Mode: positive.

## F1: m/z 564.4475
99.077 (57), 133.086 (65), 134.086 (79), 146.093 (57), 169.113 (65), 177.111 (81), 249.157 (76), 283.262 (999, C18H35O2+), 284.266 (344), 285.274 (105, C18H37O2+), 298.169 (62), 325.208 (57), 355.207 (62), 383.106 (57), 492.737 (60), 551.720 (67), 555.887 (301), 556.389 (241), 557.897 (65), 558.364 (129), 560.013 (57), 562.379 (65)
Assignment: Best ion formula, uncertain: C30H62NO8+. Retention time: 7.4 min.

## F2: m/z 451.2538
111.044 (144, C6H7O2+), 129.056 (81), 149.060 (66, C9H9O2+), 155.070 (447, C8H11O3+), 158.074 (76), 173.082 (611, C8H13O4+), 174.083 (129), 197.131 (71, C15H17+), 217.107 (999, C10H17O5+), 218.107 (174), 235.117 (136, C10H19O6+), 249.147 (197), 253.143 (103), 261.134 (169, C12H21O6+), 262.134 (111), 321.051 (66), 323.179 (209), 345.156 (103), 350.118 (71), 389.183 (129, C18H29O9+), 433.209 (699), 434.209 (141)
Assignment: Best ion formula, uncertain: C21H39O10+. Retention time: 3.4 min.
Structure candidates for C21H38O10 [M+H]+, most likely first: CC(C)(C)OC(=O)CCOCCOCCOCCOCCOC(=O)CCCCC(=O)O, p=0.15 | O=C(O)CCCCC(=O)OCCOCCOCCOCCOCCOC1CCCCO1, p=0.07 | C=CCOCCOCCOCCOCCOCCOCCOC(=O)CCCCC(=O)O, p=0.04 | other, p=0.74

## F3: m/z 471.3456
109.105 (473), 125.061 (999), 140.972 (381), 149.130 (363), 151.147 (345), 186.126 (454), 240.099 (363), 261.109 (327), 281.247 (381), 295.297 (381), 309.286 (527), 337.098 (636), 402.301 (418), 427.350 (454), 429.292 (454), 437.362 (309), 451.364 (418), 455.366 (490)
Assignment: Best ion formula, uncertain: C28H48NaO4+. This ion alone may not settle the call. Retention time: 8.8 min.

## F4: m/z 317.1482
105.035 (170), 139.040 (103), 149.060 (999, C9H9O2+), 150.061 (123), 167.071 (100), 178.062 (87), 182.058 (146, C12H8NO+), 185.079 (117, C9H13O4+), 194.058 (311), 195.062 (115), 197.081 (369, C10H13O4+), 198.087 (105), 209.080 (694, C11H13O4+), 210.083 (97), 227.092 (284), 235.096 (133, C13H15O4+), 251.092 (181), 253.107 (80), 263.091 (315), 264.093 (82), 281.101 (304), 282.104 (110)
Assignment: Best ion formula, uncertain: C17H21N2O4+. Retention time: 2.3 min.

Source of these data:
Sample origin: Homo sapiens
Mass spectrometer: maXis
Study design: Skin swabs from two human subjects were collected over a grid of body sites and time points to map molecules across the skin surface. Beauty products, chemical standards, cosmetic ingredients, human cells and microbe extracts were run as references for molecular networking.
Material: skin swab
Data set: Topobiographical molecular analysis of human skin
